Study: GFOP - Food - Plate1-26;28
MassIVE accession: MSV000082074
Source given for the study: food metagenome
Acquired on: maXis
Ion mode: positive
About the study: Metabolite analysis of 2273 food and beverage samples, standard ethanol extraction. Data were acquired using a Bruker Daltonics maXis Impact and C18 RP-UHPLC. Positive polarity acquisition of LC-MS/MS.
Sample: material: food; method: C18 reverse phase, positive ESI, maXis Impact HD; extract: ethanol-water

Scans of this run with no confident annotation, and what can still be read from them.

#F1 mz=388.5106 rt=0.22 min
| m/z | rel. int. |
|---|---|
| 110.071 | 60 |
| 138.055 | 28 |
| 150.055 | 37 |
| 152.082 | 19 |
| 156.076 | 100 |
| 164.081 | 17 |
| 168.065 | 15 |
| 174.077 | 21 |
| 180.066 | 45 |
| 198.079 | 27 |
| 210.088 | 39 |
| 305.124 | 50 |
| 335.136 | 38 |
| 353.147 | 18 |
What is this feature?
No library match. Formula: undetermined. By mass alone: 168.065 C8H10NO3+, 156.076 C6H10N3O2+, 138.055 C7H8NO2+, 110.071 C5H8N3+. Possible markers: 110.071 (histidine immonium).

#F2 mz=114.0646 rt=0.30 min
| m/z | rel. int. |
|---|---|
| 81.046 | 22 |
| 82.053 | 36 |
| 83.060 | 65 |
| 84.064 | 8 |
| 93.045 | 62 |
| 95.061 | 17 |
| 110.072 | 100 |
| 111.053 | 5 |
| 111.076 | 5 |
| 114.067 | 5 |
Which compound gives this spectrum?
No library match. Formula: undetermined. By mass alone: 83.060 C4H7N2+.

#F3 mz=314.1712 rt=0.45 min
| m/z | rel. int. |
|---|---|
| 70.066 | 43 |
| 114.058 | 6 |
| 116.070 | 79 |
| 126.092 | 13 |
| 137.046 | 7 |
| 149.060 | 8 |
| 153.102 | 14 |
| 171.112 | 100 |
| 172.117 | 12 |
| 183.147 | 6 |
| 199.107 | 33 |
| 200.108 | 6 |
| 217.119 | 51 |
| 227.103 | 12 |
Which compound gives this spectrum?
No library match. Formula: undetermined. By mass alone: 153.102 C8H13N2O+, 70.066 C4H8N+. Possible markers: 70.066 (proline immonium).

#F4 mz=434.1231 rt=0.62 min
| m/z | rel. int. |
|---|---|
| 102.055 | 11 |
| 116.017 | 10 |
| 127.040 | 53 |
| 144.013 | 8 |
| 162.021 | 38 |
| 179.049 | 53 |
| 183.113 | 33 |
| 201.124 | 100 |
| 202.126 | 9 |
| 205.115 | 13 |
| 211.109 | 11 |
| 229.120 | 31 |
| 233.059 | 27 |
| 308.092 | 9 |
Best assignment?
Likely formula C16H23N3O9S ([M+H]+, ion C16H24N3O9S+). Likely class: Carboxylic acids and derivatives. A better scan would help confirm this.
Fragment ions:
- 102.055 C4H8NO2+
- 116.017 C4H6NOS+
- 127.040 C6H7O3+
- 144.013 CH6NO7+
- 183.113 C9H15N2O2+
- 211.109 C10H15N2O3+

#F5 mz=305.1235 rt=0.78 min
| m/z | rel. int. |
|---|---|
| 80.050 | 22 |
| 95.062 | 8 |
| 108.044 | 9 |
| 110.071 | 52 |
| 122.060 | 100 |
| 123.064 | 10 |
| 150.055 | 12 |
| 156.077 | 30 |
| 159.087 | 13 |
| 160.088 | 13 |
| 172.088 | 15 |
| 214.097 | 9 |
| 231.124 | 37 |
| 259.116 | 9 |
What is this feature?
Likely formula C14H16N4O4 ([M+H]+, ion C14H17N4O4+). Likely class: Carboxylic acids and derivatives.
Possible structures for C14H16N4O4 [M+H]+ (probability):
- O=Cc1cccn1CCC(=O)NC(Cc1cnc[nH]1)C(=O)O (in silico) (0.14)
- CC(=O)c1cccn1CC(=O)NC(Cc1cnc[nH]1)C(=O)O (in silico) (0.03)
- other (0.83)
Fragment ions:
- 80.050 C5H6N+
- 108.044 C6H6NO+ (C8H11N3O3 lost)
- 110.071 C5H8N3+ (C9H9NO4 lost)
- 122.060 C7H8NO+ (C7H9N3O3 lost)
- 150.055 C8H8NO2+ (C6H9N3O2 lost)
- 156.077 C6H10N3O2+ (C8H7NO2 lost)
- 159.087 C5H11N4O2+ (C9H6O2 lost)
- 160.088 C11H12O+•
- 172.088 C12H12O+•
- 214.097 C12H12N3O+ (C2H5NO3 lost)
- 231.124 C12H15N4O+ (C2H2O3 lost)

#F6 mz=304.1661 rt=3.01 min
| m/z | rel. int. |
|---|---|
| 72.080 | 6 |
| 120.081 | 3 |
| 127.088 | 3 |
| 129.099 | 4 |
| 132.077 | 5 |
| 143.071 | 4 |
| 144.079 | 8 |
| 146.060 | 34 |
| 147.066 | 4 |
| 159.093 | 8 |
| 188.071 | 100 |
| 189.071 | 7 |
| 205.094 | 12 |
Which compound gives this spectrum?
[M+H]+ of C16H21N3O3; a weak lead is Val-trp, CC(C)C(N)C(=O)NC(Cc1c[nH]c2ccccc12)C(=O)O or something close to it. Likely class: Carboxylic acids and derivatives.
Possible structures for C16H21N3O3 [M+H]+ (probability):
- Val-trp, CC(C)C(N)C(=O)NC(Cc1c[nH]c2ccccc12)C(=O)O (0.62)
- 2-(2-aminopentanoylamino)-3-(1H-indol-3-yl)propanoic acid, CCCC(N)C(=O)NC(Cc1c[nH]c2ccccc12)C(=O)O (0.07)
- tryptophylvaline, CC(C)C(NC(=O)C(N)Cc1c[nH]c2ccccc12)C(=O)O (0.04)
- other (0.27)
Fragment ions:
- 72.080 C4H10N+
- 132.077 C4H10N3O2+ (C12H12O lost)
- 146.060 C9H8NO+ (C7H14N2O2 lost)
- 188.071 C11H10NO2+ (C5H12N2O lost)

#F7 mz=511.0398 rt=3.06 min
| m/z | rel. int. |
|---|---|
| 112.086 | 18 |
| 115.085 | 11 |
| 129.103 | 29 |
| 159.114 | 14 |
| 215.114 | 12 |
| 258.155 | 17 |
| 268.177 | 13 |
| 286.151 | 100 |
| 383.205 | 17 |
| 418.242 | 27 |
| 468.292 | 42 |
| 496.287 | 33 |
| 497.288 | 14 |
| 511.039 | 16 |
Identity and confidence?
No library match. Formula: undetermined. By mass alone: 129.103 C6H13N2O+.

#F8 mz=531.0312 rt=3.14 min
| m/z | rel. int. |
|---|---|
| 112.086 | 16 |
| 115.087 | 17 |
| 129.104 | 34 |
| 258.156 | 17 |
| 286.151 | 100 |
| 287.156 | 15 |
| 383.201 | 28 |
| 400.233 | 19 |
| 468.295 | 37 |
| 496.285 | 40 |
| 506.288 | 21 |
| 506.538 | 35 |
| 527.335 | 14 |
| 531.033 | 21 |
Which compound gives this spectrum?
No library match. Formula: undetermined. By mass alone: 115.087 C5H11N2O+.

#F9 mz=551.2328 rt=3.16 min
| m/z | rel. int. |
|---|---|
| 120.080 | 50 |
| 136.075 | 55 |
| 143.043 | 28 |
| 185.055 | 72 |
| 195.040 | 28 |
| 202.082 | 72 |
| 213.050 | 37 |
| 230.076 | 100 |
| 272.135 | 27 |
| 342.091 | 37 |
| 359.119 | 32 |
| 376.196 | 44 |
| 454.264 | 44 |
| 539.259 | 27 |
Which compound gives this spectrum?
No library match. Formula: undetermined.

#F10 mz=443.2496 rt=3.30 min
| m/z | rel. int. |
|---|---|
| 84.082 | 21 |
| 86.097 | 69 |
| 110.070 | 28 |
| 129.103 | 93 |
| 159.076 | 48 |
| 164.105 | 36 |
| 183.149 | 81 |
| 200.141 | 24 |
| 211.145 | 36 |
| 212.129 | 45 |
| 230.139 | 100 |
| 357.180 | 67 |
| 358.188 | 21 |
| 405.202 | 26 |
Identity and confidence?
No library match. Formula: undetermined. By mass alone: 159.076 C6H11N2O3+, 129.103 C6H13N2O+, 86.097 C5H12N+. Possible markers: 86.097 (leucine or isoleucine immonium).

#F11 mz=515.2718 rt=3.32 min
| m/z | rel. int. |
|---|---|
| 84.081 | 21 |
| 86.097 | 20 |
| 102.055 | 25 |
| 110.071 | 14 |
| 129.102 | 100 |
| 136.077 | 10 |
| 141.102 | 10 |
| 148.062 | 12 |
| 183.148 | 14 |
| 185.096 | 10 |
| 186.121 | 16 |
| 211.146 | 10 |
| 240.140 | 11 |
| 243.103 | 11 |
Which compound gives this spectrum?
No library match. Formula: undetermined. By mass alone: 110.071 C5H8N3+, 102.055 C4H8NO2+, 84.081 C5H10N+. Possible markers: 84.081 (lysine or pipecolate immonium).

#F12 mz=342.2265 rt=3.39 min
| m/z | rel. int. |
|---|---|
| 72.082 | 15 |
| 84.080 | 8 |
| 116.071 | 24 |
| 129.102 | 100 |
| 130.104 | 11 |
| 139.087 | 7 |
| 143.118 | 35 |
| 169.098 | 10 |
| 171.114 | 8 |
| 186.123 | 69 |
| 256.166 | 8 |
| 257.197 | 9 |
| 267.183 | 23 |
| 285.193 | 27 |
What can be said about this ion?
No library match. Formula: undetermined. By mass alone: 143.118 C7H15N2O+, 139.087 C7H11N2O+, 129.102 C6H13N2O+, 116.071 C5H10NO2+.

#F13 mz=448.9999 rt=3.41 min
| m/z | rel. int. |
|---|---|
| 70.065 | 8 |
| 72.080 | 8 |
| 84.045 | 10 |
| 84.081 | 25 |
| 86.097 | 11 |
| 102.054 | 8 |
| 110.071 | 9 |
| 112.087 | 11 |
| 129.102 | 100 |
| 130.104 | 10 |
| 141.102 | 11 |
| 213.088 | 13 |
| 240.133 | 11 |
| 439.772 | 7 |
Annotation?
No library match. Formula: undetermined. By mass alone: 141.102 C7H13N2O+, 110.071 C5H8N3+, 86.097 C5H12N+, 84.081 C5H10N+, 84.045 C4H6NO+, 72.080 C4H10N+, 70.065 C4H8N+. Possible markers: 84.081 (lysine or pipecolate immonium).

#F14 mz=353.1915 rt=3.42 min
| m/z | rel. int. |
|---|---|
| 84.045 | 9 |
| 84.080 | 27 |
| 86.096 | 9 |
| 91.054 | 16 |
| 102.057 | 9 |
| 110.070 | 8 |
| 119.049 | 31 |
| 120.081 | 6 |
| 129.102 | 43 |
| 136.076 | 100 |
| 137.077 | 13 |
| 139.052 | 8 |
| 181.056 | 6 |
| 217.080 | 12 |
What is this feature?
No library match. Formula: undetermined. By mass alone: 136.076 C8H10NO+, 120.081 C8H10N+, 91.054 C7H7+, 86.096 C5H12N+, 84.080 C5H10N+, 84.045 C4H6NO+. Possible markers: 136.076 (tyrosine immonium), 91.054 (benzyl or tropylium), 84.080 (lysine or pipecolate immonium).

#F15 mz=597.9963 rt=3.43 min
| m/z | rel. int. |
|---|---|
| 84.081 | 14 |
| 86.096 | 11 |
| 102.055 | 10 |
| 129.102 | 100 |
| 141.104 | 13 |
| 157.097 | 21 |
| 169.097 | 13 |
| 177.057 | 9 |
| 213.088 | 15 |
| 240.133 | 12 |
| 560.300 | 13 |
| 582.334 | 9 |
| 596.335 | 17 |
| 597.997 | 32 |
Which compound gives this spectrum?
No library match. Formula: undetermined. By mass alone: 157.097 C7H13N2O2+, 129.102 C6H13N2O+, 102.055 C4H8NO2+, 86.096 C5H12N+, 84.081 C5H10N+.

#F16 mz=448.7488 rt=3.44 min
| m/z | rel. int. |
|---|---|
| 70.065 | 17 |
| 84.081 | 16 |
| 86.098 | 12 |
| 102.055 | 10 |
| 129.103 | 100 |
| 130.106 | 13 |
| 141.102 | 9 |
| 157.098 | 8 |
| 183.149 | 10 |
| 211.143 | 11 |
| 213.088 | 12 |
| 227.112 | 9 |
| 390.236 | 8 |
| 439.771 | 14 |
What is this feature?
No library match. Formula: undetermined. By mass alone: 141.102 C7H13N2O+, 129.103 C6H13N2O+, 102.055 C4H8NO2+, 84.081 C5H10N+, 70.065 C4H8N+. Possible markers: 84.081 (lysine or pipecolate immonium), 70.065 (proline immonium).

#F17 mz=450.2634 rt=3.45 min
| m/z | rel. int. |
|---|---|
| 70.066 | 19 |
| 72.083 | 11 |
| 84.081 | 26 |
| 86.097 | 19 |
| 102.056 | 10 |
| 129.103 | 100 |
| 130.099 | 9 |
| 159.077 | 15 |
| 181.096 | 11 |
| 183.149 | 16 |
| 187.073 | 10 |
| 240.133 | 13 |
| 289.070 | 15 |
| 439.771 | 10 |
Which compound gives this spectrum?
Ion formula probably C21H41NO7P+. The call may need more than this one scan. Some main peaks are unassigned, so the spectrum may be mixed.

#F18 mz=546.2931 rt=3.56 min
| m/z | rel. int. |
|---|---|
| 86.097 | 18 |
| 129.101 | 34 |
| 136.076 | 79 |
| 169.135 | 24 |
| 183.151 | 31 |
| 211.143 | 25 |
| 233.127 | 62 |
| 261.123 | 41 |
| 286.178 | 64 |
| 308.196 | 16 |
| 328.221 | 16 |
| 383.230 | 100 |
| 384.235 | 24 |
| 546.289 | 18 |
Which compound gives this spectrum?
Ion formula probably C27H40N5O7+.
Fragment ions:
- 86.097 C5H12N+
- 136.076 C8H10NO+
- 211.143 C9H17N5O+•
- 233.127 C11H15N5O+•
- 261.123 C14H17N2O3+
- 308.196 C16H26N3O3+
- 383.230 C18H31N4O5+ (C9H9NO2 lost)
- 546.289 C27H40N5O7+ precursor

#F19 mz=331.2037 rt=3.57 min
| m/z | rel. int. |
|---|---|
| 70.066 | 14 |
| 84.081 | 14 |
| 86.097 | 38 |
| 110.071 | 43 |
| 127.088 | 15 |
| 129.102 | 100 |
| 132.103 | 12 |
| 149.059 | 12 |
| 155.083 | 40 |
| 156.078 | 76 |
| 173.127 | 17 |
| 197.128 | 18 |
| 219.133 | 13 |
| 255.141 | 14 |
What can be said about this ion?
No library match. Formula: undetermined. By mass alone: 129.102 C6H13N2O+, 110.071 C5H8N3+, 86.097 C5H12N+, 84.081 C5H10N+, 70.066 C4H8N+. Possible markers: 110.071 (histidine immonium), 86.097 (leucine or isoleucine immonium).

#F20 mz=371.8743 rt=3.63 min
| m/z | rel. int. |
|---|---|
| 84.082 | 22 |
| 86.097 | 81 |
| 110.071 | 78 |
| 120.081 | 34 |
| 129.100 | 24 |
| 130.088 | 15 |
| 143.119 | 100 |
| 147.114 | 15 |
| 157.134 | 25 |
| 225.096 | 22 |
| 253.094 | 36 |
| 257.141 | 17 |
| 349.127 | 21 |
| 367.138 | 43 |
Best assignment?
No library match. Formula: undetermined. By mass alone: 157.134 C8H17N2O+, 120.081 C8H10N+, 110.071 C5H8N3+, 86.097 C5H12N+. Possible markers: 120.081 (phenylalanine immonium), 110.071 (histidine immonium).

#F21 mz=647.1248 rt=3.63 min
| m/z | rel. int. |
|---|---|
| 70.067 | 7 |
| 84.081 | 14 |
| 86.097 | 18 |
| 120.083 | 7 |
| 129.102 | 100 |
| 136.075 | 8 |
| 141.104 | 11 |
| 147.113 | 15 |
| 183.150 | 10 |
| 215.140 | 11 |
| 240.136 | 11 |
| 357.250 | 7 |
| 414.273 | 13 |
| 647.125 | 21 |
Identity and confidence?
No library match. Formula: undetermined. By mass alone: 147.113 C6H15N2O2+, 129.102 C6H13N2O+, 84.081 C5H10N+.

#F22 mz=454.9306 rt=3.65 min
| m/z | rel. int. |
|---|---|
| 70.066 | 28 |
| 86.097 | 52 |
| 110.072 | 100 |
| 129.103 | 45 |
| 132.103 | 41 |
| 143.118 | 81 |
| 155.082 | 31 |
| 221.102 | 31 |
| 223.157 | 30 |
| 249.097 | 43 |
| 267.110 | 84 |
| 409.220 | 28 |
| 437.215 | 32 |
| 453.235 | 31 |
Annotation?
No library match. Formula: undetermined. By mass alone: 143.118 C7H15N2O+, 129.103 C6H13N2O+.

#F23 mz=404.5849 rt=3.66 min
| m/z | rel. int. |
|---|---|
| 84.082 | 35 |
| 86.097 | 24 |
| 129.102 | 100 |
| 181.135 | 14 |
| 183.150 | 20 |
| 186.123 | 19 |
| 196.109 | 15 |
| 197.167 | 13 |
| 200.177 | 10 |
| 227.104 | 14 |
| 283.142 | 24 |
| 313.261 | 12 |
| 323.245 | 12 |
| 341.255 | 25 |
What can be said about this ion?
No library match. Formula: undetermined. By mass alone: 129.102 C6H13N2O+, 86.097 C5H12N+. Possible markers: 86.097 (leucine or isoleucine immonium).

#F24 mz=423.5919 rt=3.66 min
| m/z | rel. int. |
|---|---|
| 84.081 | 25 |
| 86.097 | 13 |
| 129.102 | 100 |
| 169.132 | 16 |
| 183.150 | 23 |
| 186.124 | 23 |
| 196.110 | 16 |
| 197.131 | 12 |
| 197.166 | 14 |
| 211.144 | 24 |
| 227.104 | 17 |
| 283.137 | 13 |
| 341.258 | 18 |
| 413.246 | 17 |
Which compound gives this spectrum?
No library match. Formula: undetermined. By mass alone: 129.102 C6H13N2O+, 86.097 C5H12N+, 84.081 C5H10N+. Possible markers: 84.081 (lysine or pipecolate immonium).

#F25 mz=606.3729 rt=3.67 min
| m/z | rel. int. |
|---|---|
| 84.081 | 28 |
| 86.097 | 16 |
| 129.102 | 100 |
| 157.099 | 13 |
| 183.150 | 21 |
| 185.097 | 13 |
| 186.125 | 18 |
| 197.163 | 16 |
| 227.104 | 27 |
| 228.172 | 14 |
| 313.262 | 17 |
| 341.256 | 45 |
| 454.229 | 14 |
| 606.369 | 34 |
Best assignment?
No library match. Formula: undetermined. By mass alone: 86.097 C5H12N+, 84.081 C5H10N+. Possible markers: 86.097 (leucine or isoleucine immonium), 84.081 (lysine or pipecolate immonium).

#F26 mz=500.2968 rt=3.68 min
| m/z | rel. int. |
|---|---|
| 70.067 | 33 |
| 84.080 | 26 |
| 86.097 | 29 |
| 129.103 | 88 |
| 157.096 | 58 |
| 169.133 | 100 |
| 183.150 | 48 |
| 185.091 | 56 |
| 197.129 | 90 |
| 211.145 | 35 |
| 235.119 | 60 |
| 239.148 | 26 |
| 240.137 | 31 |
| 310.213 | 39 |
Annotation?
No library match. Formula: undetermined. By mass alone: 129.103 C6H13N2O+, 86.097 C5H12N+. Possible markers: 86.097 (leucine or isoleucine immonium).

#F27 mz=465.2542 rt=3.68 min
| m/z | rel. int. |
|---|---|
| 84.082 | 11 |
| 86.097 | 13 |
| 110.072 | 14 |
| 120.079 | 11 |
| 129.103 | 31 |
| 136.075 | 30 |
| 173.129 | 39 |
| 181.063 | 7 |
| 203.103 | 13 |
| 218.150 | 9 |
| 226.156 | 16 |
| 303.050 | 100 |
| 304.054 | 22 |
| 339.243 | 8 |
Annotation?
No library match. Formula: undetermined. By mass alone: 173.129 C8H17N2O2+, 129.103 C6H13N2O+, 86.097 C5H12N+.

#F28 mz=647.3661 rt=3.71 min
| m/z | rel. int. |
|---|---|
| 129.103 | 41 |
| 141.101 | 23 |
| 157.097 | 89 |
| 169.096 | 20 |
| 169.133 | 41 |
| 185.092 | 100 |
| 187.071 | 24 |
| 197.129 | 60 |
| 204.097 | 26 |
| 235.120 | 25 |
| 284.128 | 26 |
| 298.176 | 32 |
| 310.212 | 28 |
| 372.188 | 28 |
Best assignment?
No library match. Formula: undetermined. By mass alone: 157.097 C7H13N2O2+, 129.103 C6H13N2O+.

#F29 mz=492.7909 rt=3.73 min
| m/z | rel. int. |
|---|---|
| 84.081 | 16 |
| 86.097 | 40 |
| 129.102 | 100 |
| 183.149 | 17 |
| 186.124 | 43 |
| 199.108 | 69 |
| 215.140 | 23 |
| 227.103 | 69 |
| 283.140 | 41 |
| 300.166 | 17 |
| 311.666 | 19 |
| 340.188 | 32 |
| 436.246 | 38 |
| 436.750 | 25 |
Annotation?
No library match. Formula: undetermined. By mass alone: 129.102 C6H13N2O+, 86.097 C5H12N+, 84.081 C5H10N+. Possible markers: 86.097 (leucine or isoleucine immonium), 84.081 (lysine or pipecolate immonium).
